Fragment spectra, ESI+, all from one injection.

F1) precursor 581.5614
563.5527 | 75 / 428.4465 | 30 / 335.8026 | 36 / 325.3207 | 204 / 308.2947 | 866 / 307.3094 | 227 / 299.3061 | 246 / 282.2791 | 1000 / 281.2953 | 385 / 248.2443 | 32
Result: Ion C36H73N2O3+, likely [M+H]+ of C36H72N2O3; structure open. Retention 13.0 min.

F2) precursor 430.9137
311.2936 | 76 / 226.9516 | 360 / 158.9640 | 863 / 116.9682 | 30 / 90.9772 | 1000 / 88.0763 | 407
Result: Reads as salt cluster ion (C6H6O12Na7+). Estimated probability 0.84. Retention 13.5 min.

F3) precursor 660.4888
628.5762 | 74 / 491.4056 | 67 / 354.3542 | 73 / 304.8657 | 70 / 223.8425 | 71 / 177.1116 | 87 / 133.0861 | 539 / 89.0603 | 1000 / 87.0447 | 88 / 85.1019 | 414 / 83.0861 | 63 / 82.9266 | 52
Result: Tentatively CCCCCCCCCCOCCOCCOCCOCCOCCOCCOCCOCCOCCOCCOCCO or a related isomer (C32H66O12, [M+NH4]+). Likely class: Organooxygen compounds. Estimated probability 0.52. Retention 13.6 min.
Peak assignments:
  133.0861: C6H13O3+
  89.0603: C4H9O2+
  87.0447: C4H7O2+
  85.1019: C6H13+
  83.0861: C6H11+
Structure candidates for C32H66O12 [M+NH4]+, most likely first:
  CCCCCCCCCCOCCOCCOCCOCCOCCOCCOCCOCCOCCOCCOCCO (0.35)
  none of these (0.65)

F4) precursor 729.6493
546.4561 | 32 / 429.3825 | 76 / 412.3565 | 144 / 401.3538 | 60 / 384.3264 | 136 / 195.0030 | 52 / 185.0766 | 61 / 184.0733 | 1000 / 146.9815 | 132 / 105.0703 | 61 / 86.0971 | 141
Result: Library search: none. No formula scored well. Small ions: 105.0703 C8H9+, 86.0971 C5H12N+. Retention 13.6 min.

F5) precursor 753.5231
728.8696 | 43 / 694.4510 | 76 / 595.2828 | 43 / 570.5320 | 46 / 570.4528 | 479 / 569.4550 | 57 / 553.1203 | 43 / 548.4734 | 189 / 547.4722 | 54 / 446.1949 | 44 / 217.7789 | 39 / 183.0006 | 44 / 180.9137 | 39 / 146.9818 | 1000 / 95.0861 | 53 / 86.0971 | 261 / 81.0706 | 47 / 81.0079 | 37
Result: Probably PC 32:2, C40H76NO8P, as [M+Na]+. The selected precursor is its M+1 isotope peak. Estimated probability 0.71. Retention 13.6 min.

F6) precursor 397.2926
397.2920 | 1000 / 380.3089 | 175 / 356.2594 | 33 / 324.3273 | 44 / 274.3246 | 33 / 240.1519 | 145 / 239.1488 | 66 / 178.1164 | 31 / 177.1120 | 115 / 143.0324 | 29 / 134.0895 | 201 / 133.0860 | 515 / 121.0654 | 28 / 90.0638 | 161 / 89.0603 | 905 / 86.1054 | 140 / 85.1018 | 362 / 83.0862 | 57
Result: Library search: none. No formula scored well. Small ions: 89.0603 C4H9O2+, 85.1018 C6H13+, 83.0862 C6H11+. Retention 13.6 min.

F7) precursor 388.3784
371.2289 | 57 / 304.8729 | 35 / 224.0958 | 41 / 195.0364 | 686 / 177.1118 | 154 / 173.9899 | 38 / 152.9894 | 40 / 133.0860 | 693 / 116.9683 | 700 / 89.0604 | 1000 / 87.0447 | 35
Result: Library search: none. No formula scored well. Small ions: 133.0860 C6H13O3+, 89.0604 C4H9O2+. Retention 13.8 min.

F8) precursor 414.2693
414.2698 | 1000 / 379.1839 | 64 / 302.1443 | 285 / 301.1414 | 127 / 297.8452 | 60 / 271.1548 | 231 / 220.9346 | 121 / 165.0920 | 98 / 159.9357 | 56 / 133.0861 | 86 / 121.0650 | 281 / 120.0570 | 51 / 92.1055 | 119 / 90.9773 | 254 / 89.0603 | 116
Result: Ion formula probably C18H40NO9+. The call may need more than this one scan. Retention 13.9 min.

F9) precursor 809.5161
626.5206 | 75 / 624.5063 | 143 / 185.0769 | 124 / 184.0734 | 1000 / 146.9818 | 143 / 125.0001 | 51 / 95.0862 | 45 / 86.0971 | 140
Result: Probably PS 38:6, C44H74NO10P, as [M+H]+. The selected precursor is its M+1 isotope peak. Estimated probability 0.87. Retention 14.1 min.

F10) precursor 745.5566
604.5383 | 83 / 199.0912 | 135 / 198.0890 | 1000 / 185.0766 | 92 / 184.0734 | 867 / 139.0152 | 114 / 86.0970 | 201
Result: Ion formula C41H79NO8P+; adduct and structure open. The selected precursor is its M+1 isotope peak. Estimated probability 0.91. Retention 14.2 min.

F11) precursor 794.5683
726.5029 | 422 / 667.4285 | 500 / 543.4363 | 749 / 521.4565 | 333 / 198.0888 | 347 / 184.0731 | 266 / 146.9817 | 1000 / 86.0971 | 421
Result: Ion formula C45H81NO8P+; adduct and structure open. Likely class: Glycerophospholipids. Estimated probability 0.98. Retention 14.3 min.
Peak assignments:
  726.5029: C44H71O6P+•
  198.0888: C10H14O4+•
  184.0731: C9H12O4+•
  86.0971: C5H12N+

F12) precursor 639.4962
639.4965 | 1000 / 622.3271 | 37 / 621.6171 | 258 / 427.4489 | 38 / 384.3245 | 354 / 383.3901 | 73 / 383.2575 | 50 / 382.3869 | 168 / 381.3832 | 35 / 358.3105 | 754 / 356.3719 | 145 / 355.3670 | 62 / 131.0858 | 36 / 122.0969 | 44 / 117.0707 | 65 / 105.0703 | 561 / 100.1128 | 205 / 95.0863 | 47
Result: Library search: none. No formula scored well. Small ions: 122.0969 C8H12N+, 117.0707 C9H9+, 105.0703 C8H9+, 100.1128 C6H14N+, 95.0863 C7H11+. Retention 14.4 min.

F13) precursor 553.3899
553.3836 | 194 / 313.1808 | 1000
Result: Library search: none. Formula candidates: C35H53O5+, score 0.17. Retention 14.6 min.

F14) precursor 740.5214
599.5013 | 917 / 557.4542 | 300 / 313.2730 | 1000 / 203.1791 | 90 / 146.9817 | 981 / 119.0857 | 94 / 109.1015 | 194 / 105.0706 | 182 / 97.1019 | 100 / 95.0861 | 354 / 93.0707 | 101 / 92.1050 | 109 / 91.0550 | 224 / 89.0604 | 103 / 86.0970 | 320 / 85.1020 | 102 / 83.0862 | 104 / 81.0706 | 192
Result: Ion formula probably C41H75NO8P+. Retention 14.8 min.

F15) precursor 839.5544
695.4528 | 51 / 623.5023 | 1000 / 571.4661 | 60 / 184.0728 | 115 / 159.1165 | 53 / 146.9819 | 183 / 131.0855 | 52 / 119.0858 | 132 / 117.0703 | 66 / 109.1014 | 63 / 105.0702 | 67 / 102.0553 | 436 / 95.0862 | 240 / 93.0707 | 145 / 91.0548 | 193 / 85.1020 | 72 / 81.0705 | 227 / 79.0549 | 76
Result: Ion formula probably C45H80N2O10P+. Estimated probability 0.61. Retention 14.8 min.
Peak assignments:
  159.1165: C12H15+
  131.0855: C10H11+
  119.0858: C9H11+
  117.0703: C9H9+
  109.1014: C8H13+
  105.0702: C8H9+
  102.0553: C4H8NO2+
  95.0862: C7H11+
  93.0707: C7H9+
  91.0548: C7H7+
  85.1020: C6H13+
  81.0705: C6H9+
  79.0549: C6H7+
Structure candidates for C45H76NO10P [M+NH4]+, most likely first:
  CCC=CCC=CCC=CCC=CCC=CCC=CCCC(=O)OC(COC(=O)CCCCCCCCCCCCCCC)COP(=O)(O)OCCNCC(=O)O (in silico) (0.16)
  none of these (0.84)

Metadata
Source: Homo sapiens
MS platform: Exactive (Thermo Scientific)
Extract: chloroform/methanol
Material: hepatoma cells
Treatment: palmitate
Strain: HepG2
Title: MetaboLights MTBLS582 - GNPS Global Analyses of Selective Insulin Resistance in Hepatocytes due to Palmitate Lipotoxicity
